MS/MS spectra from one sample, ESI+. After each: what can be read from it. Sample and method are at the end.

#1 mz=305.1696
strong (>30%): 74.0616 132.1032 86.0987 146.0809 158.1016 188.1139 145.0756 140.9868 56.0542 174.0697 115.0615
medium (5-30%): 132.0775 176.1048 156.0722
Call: By mass alone: 146.0809 C6H12NO3+, 132.1032 C6H14NO2+. RT = 503 s

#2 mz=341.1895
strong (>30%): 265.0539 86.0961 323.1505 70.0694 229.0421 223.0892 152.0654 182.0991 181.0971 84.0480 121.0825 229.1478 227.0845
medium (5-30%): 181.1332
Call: Tentative composition C16H26N3O5+. What was isolated is the M+1 isotope of that ion. RT = 503 s

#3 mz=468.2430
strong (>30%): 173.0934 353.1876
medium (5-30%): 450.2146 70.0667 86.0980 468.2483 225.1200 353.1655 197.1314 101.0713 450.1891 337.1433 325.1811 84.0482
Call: By mass alone: 101.0713 C4H9N2O+. RT = 504 s

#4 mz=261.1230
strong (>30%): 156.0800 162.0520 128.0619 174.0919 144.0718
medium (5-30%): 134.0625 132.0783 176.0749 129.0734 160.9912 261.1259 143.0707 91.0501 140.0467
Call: Ion C14H17N2O3+, likely [M+H]+ of C14H16N2O3; structure open. RT = 504 s

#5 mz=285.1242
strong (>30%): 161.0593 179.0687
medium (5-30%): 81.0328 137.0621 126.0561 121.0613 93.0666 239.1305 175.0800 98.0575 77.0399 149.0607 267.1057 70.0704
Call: By mass alone: 126.0561 C6H8NO2+, 77.0399 C6H5+. RT = 504 s

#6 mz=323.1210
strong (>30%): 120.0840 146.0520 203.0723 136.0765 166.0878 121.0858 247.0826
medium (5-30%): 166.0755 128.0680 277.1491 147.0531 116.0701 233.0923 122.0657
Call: By mass alone: 166.0878 C9H12NO2+, 136.0765 C8H10NO+, 116.0701 C5H10NO2+. RT = 504 s

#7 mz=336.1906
strong (>30%): 120.0809 [C8H10N+] 191.1171 [C11H15N2O+]
medium (5-30%): 336.1921 [C17H26N3O4+ precursor] 103.0511 [C3H7N2O2+] 318.1523
weak (<5%): 147.1019 318.1020 77.0396 190.0904 188.0858 72.0841 144.0430 121.0787 219.1053
Call: Tentatively Ala-Phe-Val, CC(N)C(=O)NC(Cc1ccccc1)C(=O)NC(C(=O)O)C(C)C or a related isomer (C17H25N3O4, [M+H]+). RT = 504 s.
Ranked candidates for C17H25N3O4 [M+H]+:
  Ala-Phe-Val, CC(N)C(=O)NC(Cc1ccccc1)C(=O)NC(C(=O)O)C(C)C: 0.33
  Phe-Ala-Val, CC(NC(=O)C(N)Cc1ccccc1)C(=O)NC(C(=O)O)C(C)C: 0.03
  something else: 0.64

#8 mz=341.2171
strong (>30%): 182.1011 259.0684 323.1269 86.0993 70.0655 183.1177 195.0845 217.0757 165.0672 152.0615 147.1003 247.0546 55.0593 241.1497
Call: By mass alone: 70.0655 C4H8N+. RT = 505 s

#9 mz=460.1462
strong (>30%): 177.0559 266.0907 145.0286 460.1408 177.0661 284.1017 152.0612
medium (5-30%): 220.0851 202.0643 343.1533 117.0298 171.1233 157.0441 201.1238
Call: Formula candidates: C23H21F3N3O4+ (93% of fragment height). RT = 505 s

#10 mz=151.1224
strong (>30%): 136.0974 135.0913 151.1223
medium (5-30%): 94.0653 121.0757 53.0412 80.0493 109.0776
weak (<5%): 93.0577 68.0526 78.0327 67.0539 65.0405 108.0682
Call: By mass alone: 136.0974 C5H14NO3+, 121.0757 C7H9N2+, 94.0653 C6H8N+, 80.0493 C5H6N+. RT = 505 s

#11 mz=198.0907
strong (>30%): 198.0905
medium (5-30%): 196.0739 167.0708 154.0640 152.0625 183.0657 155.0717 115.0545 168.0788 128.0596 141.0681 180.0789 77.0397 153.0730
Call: Tentative composition C13H12NO+. Possibly formed in the source. RT = 505 s

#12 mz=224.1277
strong (>30%): 224.1287 [C12H18NO3+ precursor] 110.0601 [C6H8NO+] 208.0347
medium (5-30%): 192.0019 67.0447 92.0497 [C6H6N+] 73.0301 82.0662 [C5H8N+]
weak (<5%): 176.9740 207.0318 191.0049 95.0371 178.0843 122.0648
Call: Tentative composition C12H18NO3+. RT = 505 s

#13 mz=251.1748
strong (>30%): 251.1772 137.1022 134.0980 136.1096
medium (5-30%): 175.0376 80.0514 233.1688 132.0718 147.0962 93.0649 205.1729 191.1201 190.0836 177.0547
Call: Ion C14H23N2O2+, likely [M+H]+ of C14H22N2O2; structure open. Some main peaks are unassigned, so the spectrum may be mixed. RT = 505 s

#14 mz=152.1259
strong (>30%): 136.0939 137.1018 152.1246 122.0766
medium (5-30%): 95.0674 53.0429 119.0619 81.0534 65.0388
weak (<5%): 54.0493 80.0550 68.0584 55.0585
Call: Tentative composition C9H15N2+. What was isolated is the M+1 isotope of that ion. RT = 506 s

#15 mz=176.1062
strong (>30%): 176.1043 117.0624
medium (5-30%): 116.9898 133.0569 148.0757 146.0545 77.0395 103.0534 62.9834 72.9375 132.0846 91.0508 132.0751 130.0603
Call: Neutral losses: C2H4 to 148.0757. By mass alone: 77.0395 C6H5+. RT = 506 s

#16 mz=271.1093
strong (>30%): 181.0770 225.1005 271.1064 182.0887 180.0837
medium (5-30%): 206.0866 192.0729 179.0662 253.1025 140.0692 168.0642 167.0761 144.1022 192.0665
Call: No annotation. RT = 506 s

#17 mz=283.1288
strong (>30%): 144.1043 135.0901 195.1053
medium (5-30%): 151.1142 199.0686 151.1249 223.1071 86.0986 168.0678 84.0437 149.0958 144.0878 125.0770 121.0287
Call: Tentative composition C13H19N2O5+. This ion alone may not settle the call. RT = 506 s

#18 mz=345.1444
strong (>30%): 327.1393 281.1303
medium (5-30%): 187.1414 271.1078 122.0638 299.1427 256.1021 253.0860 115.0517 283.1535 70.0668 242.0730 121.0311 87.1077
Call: Tentative composition C18H21N2O5+. RT = 507 s

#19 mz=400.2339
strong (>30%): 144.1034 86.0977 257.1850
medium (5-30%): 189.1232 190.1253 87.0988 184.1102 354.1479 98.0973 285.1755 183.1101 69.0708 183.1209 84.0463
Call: By mass alone: 144.1034 C7H14NO2+, 98.0973 C6H12N+, 86.0977 C5H12N+, 69.0708 C5H9+. RT = 507 s

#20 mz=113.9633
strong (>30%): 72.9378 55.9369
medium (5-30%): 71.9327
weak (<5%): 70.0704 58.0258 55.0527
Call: Reads as inorganic or metal-containing ion. RT = 507 s

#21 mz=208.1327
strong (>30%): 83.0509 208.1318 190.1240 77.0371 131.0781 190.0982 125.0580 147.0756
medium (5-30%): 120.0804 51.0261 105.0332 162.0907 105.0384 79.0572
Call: Neutral losses: H2O to 190.1240, C2H6O to 162.0907. RT = 508 s

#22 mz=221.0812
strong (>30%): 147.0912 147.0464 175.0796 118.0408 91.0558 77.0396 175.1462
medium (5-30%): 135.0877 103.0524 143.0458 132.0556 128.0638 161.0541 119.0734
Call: Ion C12H13O4+, likely [M+H]+ of C12H12O4; structure open. Some main peaks are unassigned, so the spectrum may be mixed. RT = 508 s

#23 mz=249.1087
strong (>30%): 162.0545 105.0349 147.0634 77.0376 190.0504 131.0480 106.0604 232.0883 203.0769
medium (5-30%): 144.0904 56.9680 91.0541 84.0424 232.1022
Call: By mass alone: 91.0541 C7H7+. RT = 508 s

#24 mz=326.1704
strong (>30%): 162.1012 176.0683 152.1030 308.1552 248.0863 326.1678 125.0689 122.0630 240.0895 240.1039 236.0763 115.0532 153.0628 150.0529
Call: Unassigned. RT = 508 s

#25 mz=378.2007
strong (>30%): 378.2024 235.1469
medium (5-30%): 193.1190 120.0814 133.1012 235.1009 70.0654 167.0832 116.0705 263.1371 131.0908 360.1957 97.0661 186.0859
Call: By mass alone: 133.1012 C10H13+, 120.0814 C8H10N+, 116.0705 C5H10NO2+, 97.0661 C6H9O+, 70.0654 C4H8N+. RT = 508 s

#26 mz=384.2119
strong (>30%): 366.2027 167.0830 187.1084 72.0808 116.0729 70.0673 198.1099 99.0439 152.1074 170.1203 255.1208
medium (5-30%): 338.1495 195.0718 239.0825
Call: Neutral losses: H2O to 366.2027. By mass alone: 72.0808 C4H10N+. RT = 508 s

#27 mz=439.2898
strong (>30%): 213.1240 [C10H17N2O3+]
medium (5-30%): 70.0668 287.1177 86.0965 [C5H12N+] 227.1760 [C12H23N2O2+] 421.1949 274.1080 199.1769 261.1008 347.1516 334.1235 317.1135 294.1526 359.1105
Call: Tentative composition C22H39N4O5+. RT = 508 s.
Ranked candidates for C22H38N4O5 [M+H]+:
  CCC(C)C(N)C(=O)NC(CC(C)C)C(=O)N1CCCC1C(=O)N1CCCC1C(=O)O: 0.15
  CCC(C)C(N)C(=O)NC(C(=O)N1CCCC1C(=O)N1CCCC1C(=O)O)C(C)CC (in silico): 0.03
  CC(C)CC(N)C(=O)NC(CC(C)C)C(=O)N1CCCC1C(=O)N1CCCC1C(=O)O (in silico): 0.03
  CCC(C)C(NC(=O)C(N)CC(C)C)C(=O)N1CCCC1C(=O)N1CCCC1C(=O)O (in silico): 0.03
  something else: 0.76

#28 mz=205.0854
strong (>30%): 87.0442 [C4H7O2+] 149.0244 [C8H5O3+ loss of C4H8] 149.1024 65.0412
medium (5-30%): 95.0873 93.0693 [C7H9+] 55.0548 [C4H7+] 72.9398 145.0780 190.1425 187.1144 81.0724 144.0582 56.9403
Call: Ion C12H13O3+, likely [M+H]+ of C12H12O3; structure open. RT = 509 s.
Ranked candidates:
  Monobutyl phthalate, CCCCOC(=O)c1ccccc1C(=O)O as [M+H-H2O]+: 0.12
  2-(2-methyl-1,3-dioxolan-2-yl)-1-benzofuran, CC1(c2cc3ccccc3o2)OCCO1 as [M+H]+: 0.03
  something else: 0.85

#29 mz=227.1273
strong (>30%): 131.0861 [C10H11+ loss of C2H8O4] 91.0550 [C7H7+] 149.0953 [C10H13O+ loss of C2H6O3] 77.0398 [C6H5+] 79.0557 105.0718 145.0994 154.0646 67.0584 209.1132 107.0864 [C8H11+]
medium (5-30%): 107.0499 [C7H7O+] 181.0772 121.0661 [C8H9O+]
Call: Ion C12H19O4+, likely [M+H]+ of C12H18O4; structure open. RT = 509 s.
Ranked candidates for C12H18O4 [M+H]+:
  12-hydroxyjasmonic acid, O=C(O)CC1CCC(=O)C1CC=CCCO: 0.42
  4'-hydroxyjasmonic acid, CC(O)C=CCC1C(=O)CCC1CC(=O)O: 0.08
  8-hydroxyjasmonic acid, CCC=CC(O)C1C(=O)CCC1CC(=O)O: 0.04
  something else: 0.46

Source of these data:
Source given for the study: vinegar
Acquired on: Agilent 5977B,  TripleTOF5600
Material: commercial vinegar
Study: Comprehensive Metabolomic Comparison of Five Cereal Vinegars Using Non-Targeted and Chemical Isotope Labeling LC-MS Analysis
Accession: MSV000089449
